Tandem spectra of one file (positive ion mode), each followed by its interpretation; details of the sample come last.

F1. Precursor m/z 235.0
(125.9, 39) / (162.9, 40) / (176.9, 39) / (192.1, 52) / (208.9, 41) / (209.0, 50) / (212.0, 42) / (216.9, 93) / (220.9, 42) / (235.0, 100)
Reads as inorganic or metal-containing ion. Estimated probability 0.65. Elutes at 1296 s.

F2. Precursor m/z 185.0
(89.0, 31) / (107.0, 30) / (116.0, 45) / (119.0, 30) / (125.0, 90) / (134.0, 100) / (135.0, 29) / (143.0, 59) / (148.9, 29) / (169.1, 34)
Reads as inorganic or metal-containing ion. Estimated probability 0.65. Elutes at 1299 s.

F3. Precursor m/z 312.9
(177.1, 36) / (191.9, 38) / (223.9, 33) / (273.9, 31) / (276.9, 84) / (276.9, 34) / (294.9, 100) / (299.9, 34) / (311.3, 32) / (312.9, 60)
Reads as inorganic or metal-containing ion. Estimated probability 0.65. Elutes at 1304 s.

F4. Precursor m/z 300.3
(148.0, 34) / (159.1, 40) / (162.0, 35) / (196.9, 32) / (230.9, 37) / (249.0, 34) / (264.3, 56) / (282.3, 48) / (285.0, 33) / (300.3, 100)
Tentative composition C18H38NO2+. Elutes at 1312 s.

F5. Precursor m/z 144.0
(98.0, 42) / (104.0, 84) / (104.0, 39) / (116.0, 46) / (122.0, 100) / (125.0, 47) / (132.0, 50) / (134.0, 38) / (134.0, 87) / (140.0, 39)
Reads as inorganic or metal-containing ion. Estimated probability 0.65. Elutes at 1312 s.

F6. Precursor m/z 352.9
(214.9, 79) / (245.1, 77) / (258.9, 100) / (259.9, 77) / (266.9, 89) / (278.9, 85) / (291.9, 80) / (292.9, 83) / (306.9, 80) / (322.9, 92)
Reads as inorganic or metal-containing ion. Estimated probability 0.65. Elutes at 1315 s.

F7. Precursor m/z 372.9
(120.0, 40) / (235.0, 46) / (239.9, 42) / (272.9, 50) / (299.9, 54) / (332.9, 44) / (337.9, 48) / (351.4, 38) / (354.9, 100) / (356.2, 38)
Reads as inorganic or metal-containing ion. Estimated probability 0.65. Elutes at 1317 s.

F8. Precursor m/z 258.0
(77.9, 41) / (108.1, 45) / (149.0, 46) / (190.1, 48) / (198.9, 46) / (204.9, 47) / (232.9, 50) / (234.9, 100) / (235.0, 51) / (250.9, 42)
Reads as inorganic or metal-containing ion. Estimated probability 0.65. Elutes at 1318 s.

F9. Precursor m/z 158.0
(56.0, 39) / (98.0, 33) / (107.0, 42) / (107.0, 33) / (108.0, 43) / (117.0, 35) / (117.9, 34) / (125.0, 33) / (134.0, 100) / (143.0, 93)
Reads as inorganic or metal-containing ion. Estimated probability 0.65. Elutes at 1319 s.

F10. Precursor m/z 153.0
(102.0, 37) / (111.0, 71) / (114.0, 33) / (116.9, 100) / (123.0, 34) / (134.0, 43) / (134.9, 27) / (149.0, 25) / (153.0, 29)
Reads as inorganic or metal-containing ion. Estimated probability 0.65. Elutes at 1320 s.

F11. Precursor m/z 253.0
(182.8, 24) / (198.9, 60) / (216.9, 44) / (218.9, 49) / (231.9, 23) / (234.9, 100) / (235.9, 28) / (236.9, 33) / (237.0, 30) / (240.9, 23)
Reads as inorganic or metal-containing ion. Estimated probability 0.65. Elutes at 1321 s.

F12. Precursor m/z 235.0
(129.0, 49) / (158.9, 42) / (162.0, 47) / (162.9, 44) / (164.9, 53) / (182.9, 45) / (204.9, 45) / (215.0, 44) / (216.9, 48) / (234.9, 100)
Reads as inorganic or metal-containing ion. Estimated probability 0.65. Elutes at 1328 s.

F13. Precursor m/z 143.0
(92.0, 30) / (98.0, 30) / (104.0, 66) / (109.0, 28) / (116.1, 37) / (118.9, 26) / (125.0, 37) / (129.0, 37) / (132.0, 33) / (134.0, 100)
Reads as inorganic or metal-containing ion. Estimated probability 0.65. Elutes at 1335 s.

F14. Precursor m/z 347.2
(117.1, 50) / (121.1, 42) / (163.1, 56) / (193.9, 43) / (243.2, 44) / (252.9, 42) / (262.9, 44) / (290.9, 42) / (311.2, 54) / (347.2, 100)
Tentative composition C21H31O4+. Elutes at 1338 s.

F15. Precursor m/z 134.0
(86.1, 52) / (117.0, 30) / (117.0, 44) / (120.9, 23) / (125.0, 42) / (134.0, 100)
Reads as inorganic or metal-containing ion. Estimated probability 0.65. Elutes at 1341 s.

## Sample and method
Species: Mus musculus
Instrument: maXis
Material: brain
Project: Autism MIA mouse model 20140808
